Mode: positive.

add_spectrum(SpectrumId="S1", PrecursorMz=195.1492, ChargeState="1+", Mz=[79.054,81.070,93.070,95.049,95.086,107.086,113.071,119.085,121.065,121.101,131.086,135.080,135.117,137.096,139.087,149.096,152.143,153.091,159.117,177.091,177.127,195.149], intensity=[2,2,6,2,2,8,13,2,2,3,2,16,9,3,4,7,3,2,2,5,3,100], annotation=["C6H7+","C6H9+","C7H9+","C6H7O+","C7H11+","C8H11+ (loss of C3H8N2O)","C5H9N2O+ (loss of C6H10)","C9H11+ (loss of C2H8N2O)","C8H9O+ (loss of C3H10N2)","","C10H11+ (loss of CH8N2O)","C9H11O+ (loss of C2H8N2)","C10H15+ (loss of CH4N2O)","C9H13O+ (loss of C2H6N2)","C7H11N2O+ (loss of C4H8)","C10H13O+ (loss of CH6N2)","C10H18N+ (loss of HNCO)","","","","","precursor"])
-> Best ion formula, uncertain: C11H19N2O+. Retention 5.8 min.

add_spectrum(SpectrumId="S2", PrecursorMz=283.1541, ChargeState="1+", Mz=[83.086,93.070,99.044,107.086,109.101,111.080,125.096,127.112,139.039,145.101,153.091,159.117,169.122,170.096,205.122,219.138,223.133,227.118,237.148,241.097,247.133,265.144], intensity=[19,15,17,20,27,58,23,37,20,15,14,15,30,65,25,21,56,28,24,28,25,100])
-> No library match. Formula: undetermined. Losses from the precursor: H2O to 265.144, 2 H2O to 247.133, CH2O2 to 237.148, C2H4O2 to 223.133. Small ions: 170.096 C12H12N+, 169.122 C10H17O2+, 159.117 C12H15+, 153.091 C9H13O2+, 145.101 C11H13+, 139.039 C7H7O3+, 127.112 C8H15O+, 125.096 C8H13O+, 111.080 C7H11O+, 109.101 C8H13+, 107.086 C8H11+, 99.044 C5H7O2+, 93.070 C7H9+, 83.086 C6H11+. Retention 5.8 min.

add_spectrum(SpectrumId="S3", PrecursorMz=477.2123, ChargeState="1+", Mz=[147.080,173.060,175.075,225.091,251.107,253.086,269.117,293.153,321.149,339.159,349.143,353.138,367.153,381.171,385.164,389.160,395.186,413.203,423.181,441.192,459.203,477.213], intensity=[14,20,15,26,53,13,15,32,37,27,17,14,55,13,100,20,32,15,14,34,97,60], annotation=["C10H11O+","C11H9O2+","C11H11O2+","C15H13O2+","C17H15O2+","C16H13O3+","C17H17O3+","C20H21O2+","","C21H23O4+","C22H21O4+","","C22H23O5+","","C22H25O6+ (loss of C3H8O3)","C21H25O7+ (loss of C4H8O2)","C24H27O5+ (loss of CH6O4)","","C25H27O6+ (loss of 3 H2O)","C25H29O7+ (loss of 2 H2O)","","precursor"])
-> C25H33O9+; most likely C25H32O9 as [M+H]+. No structure assigned. Retention 5.9 min.

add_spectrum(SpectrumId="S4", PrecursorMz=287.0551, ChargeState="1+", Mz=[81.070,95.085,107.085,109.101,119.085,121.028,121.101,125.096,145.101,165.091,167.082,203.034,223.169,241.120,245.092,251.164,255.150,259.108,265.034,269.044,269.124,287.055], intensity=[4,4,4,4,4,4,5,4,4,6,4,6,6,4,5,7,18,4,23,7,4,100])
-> Best ion formula, uncertain: C15H11O6+. The call may need more than this one scan. Retention 5.9 min.

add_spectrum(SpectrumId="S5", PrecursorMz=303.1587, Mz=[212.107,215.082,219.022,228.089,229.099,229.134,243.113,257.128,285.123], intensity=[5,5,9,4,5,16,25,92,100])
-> Likely metal adduct ion. Retention 5.9 min.

add_spectrum(SpectrumId="S6", PrecursorMz=335.1602, ChargeState="1+", Mz=[243.113,257.129,285.123,303.134,317.139], intensity=[15,39,100,38,5], annotation=["C14H15N2O2+ (loss of C3H8O3)","C15H17N2O2+ (loss of C2H6O3)","C16H17N2O3+ (loss of CH6O2)","C16H19N2O4+ (loss of CH4O)",""])
-> C17H23N2O5+; most likely C17H22N2O5 as [M+H]+. No structure assigned. Retention 6.0 min.

add_spectrum(SpectrumId="S7", PrecursorMz=360.0912, ChargeState="1+", Mz=[95.049,95.086,99.044,109.065,123.081,127.075,167.107,171.066,180.102,199.096,236.149,273.059,287.074,289.054,307.154,307.190,325.164,325.201,331.065,342.135,342.171,360.091], intensity=[4,5,10,5,5,7,4,5,4,5,5,69,10,4,4,5,5,6,4,5,12,100], annotation=["C6H7O+","C7H11+","C5H7O2+","C7H9O+","C8H11O+","C7H11O2+","","","C10H14NO2+","","","C15H11ClFN2+ (loss of C3H5NO2)","C16H13ClFN2+ (loss of C2H3NO2)","C15H11ClFN2O+ (loss of C3H5NO)","","","","","C17H13ClFN2O2+ (loss of CH3N)","","","precursor"])
-> C18H16ClFN3O2+; most likely C18H15ClFN3O2 as [M+H]+. No structure assigned. A better scan would help confirm this. Retention 6.0 min.

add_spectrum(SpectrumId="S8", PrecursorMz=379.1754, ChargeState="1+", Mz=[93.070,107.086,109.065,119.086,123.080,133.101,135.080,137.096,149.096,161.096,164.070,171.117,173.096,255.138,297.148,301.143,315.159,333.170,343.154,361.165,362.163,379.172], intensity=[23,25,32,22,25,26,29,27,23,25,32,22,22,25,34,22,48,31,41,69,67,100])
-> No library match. Formula: undetermined. Losses from the precursor: H2O to 361.165, 2 H2O to 343.154, CH2O2 to 333.170, CH2O2 + H2O to 315.159. Small ions: 171.117 C13H15+, 149.096 C10H13O+, 137.096 C9H13O+, 135.080 C9H11O+, 133.101 C10H13+, 123.080 C8H11O+, 119.086 C9H11+, 109.065 C7H9O+, 107.086 C8H11+, 93.070 C7H9+. Retention 6.0 min.

add_spectrum(SpectrumId="S9", PrecursorMz=391.1756, ChargeState="1+", Mz=[99.044,107.086,109.065,123.080,135.080,149.023,151.075,161.096,199.112,267.138,281.154,285.149,309.149,313.144,327.159,331.155,345.170,355.154,373.126,373.166,374.165,391.174], intensity=[12,13,17,16,12,100,15,13,13,13,13,15,13,14,25,14,23,18,16,41,13,62], annotation=["C5H7O2+","C8H11+","C7H9O+","C8H11O+","C9H11O+","C8H5O3+","C9H11O2+","C11H13O+","C14H15O+","C18H19O2+","C19H21O2+","C18H21O3+","C20H21O3+ (loss of CH6O4)","C19H21O4+ (loss of C2H6O3)","C20H23O4+ (loss of CH2O2 + H2O)","","C20H25O5+ (loss of CH2O2)","C21H23O5+ (loss of 2 H2O)","","","","precursor"])
-> C21H27O7+; most likely C21H26O7 as [M+H]+. No structure assigned. A better scan would help confirm this. Retention 6.0 min.
Possible structures for C21H26O7 [M+H]+ (probability): 6% COC1=C(C)C2C(O)C(=O)OC3CC4C(C)C=C(O)C(=O)C4(C)C(C1=O)C32C; 4% COC1=CC(=O)C2CC3OC(=O)CC4C(C)C5OCOC5C(C2(C)C1=O)C34C; 90% not listed

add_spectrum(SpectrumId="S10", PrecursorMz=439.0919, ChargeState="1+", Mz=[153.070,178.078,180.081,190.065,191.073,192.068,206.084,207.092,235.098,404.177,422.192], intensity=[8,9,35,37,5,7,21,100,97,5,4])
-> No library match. Tentative formulas, best first: C17H19N4O8S+ (score 0.56, explains 91%). Top candidate: [M+H]+ of C17H18N4O8S. Small ions: 153.070 C12H9+. Retention 6.0 min.

add_spectrum(SpectrumId="S11", PrecursorMz=409.1862, ChargeState="1+", Mz=[83.049,95.049,95.086,99.044,107.085,109.065,121.065,123.080,135.080,145.101,151.076,161.096,165.091,173.096,187.112,191.106,327.159,345.170,373.165,374.164,391.176,392.178], intensity=[59,62,55,59,62,85,57,95,69,64,100,60,61,62,54,54,56,83,81,64,94,78], annotation=["C5H7O+","C6H7O+","C7H11+","C5H7O2+","C8H11+","C7H9O+","C8H9O+","C8H11O+","C9H11O+","C11H13+","C9H11O2+","C11H13O+","C10H13O2+","C12H13O+","C13H15O+","C12H15O2+","C20H23O4+ (loss of CH6O4)","C20H25O5+ (loss of CH2O2 + H2O)","C21H25O6+ (loss of 2 H2O)","","C21H27O7+ (loss of H2O)",""])
-> C21H29O8+; most likely C21H28O8 as [M+H]+. No structure assigned. Retention 6.0 min.

add_spectrum(SpectrumId="S12", PrecursorMz=463.2552, ChargeState="1+", Mz=[107.086,109.065,119.086,120.081,121.065,123.080,131.086,133.101,135.080,147.080,151.075,161.096,171.116,173.096,187.112,189.091,275.139,360.192,381.170,399.179,427.170,445.187], intensity=[23,29,20,18,19,20,18,19,26,18,20,20,19,18,20,19,100,47,19,19,22,26], annotation=["C8H11+","C7H9O+","C9H11+","C8H10N+","C8H9O+","C8H11O+","C10H11+","C10H13+","C9H11O+","C10H11O+","C9H11O2+","C11H13O+","C13H15+","C12H13O+","C13H15O+","C12H13O2+","C15H19N2O3+","C19H26N3O4+","","C21H25N3O5+•","",""])
-> C23H35N4O6+; most likely C23H34N4O6 as [M+H]+. No structure assigned. A better scan would help confirm this. Retention 6.1 min.

add_spectrum(SpectrumId="S13", PrecursorMz=382.2226, ChargeState="1+", Mz=[95.086,99.044,107.085,125.060,127.039,135.080,151.075,161.096,163.112,173.096,180.138,259.133,273.148,301.143,301.180,319.154,329.138,329.175,347.149,347.186,364.215,365.159], intensity=[28,24,25,68,23,29,30,26,35,26,39,27,31,49,26,54,41,43,92,47,52,100], annotation=["C7H11+","C5H7O2+","C8H11+","C7H9O2+","C6H7O3+","C9H11O+","C9H11O2+","C11H13O+","C11H15O+","C12H13O+","C11H18NO+","","C17H21O3+","C18H21O4+ (loss of C2H11NO2)","C19H25O3+ (loss of CH7NO3)","C18H23O5+ (loss of C2H9NO)","","C20H25O4+ (loss of 2 H2O + NH3)","","C20H27O5+ (loss of H2O + NH3)","",""])
-> Composition C20H32NO6+; not identified further. Retention 6.1 min.

add_spectrum(SpectrumId="S14", PrecursorMz=249.1123, ChargeState="1+", Mz=[95.049,99.044,107.086,109.065,119.086,137.060,145.101,147.080,151.075,157.101,161.096,173.096,175.112,189.091,189.127,191.107,203.106,203.143,231.066,231.102,231.138,249.112], intensity=[62,82,36,60,40,38,49,36,40,41,60,43,48,54,52,38,75,38,41,72,86,100], annotation=["C6H7O+","C5H7O2+","C8H11+","C7H9O+","C9H11+","C8H9O2+","C11H13+","C10H11O+","C9H11O2+ (loss of C5H6O2)","C12H13+ (loss of C2H4O4)","C11H13O+ (loss of C3H4O3)","C12H13O+ (loss of C2H4O3)","C12H15O+ (loss of C2H2O3)","C12H13O2+ (loss of C2H4O2)","","C12H15O2+ (loss of C2H2O2)","C13H15O2+ (loss of CH2O2)","","","C14H15O3+ (loss of H2O)","","precursor"])
-> Composition C14H17O4+; not identified further. Retention 6.1 min.

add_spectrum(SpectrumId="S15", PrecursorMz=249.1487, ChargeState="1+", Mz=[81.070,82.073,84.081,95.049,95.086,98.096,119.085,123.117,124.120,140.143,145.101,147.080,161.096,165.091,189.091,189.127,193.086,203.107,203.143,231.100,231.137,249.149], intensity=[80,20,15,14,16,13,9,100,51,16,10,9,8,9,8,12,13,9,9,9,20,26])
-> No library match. Formula: undetermined. Losses from the precursor: H2O to 231.137, C4H8 to 193.086, C2H4O2 to 189.127. Small ions: 145.101 C11H13+, 140.143 C9H18N+, 123.117 C9H15+, 119.085 C9H11+, 98.096 C6H12N+, 95.086 C7H11+, 95.049 C6H7O+, 84.081 C5H10N+, 81.070 C6H9+. Retention 6.1 min.

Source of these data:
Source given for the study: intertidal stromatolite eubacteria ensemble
Mass spectrometer: Q Exactive
Preparation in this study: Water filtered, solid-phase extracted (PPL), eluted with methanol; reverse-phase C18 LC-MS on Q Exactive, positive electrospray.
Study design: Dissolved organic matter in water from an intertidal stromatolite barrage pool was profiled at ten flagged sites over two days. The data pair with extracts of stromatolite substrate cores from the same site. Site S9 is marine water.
Setting: stromatolite barrage pool
Site: S3
Material: pool water (dissolved organic matter)
Extract: methanol (100%)
Method: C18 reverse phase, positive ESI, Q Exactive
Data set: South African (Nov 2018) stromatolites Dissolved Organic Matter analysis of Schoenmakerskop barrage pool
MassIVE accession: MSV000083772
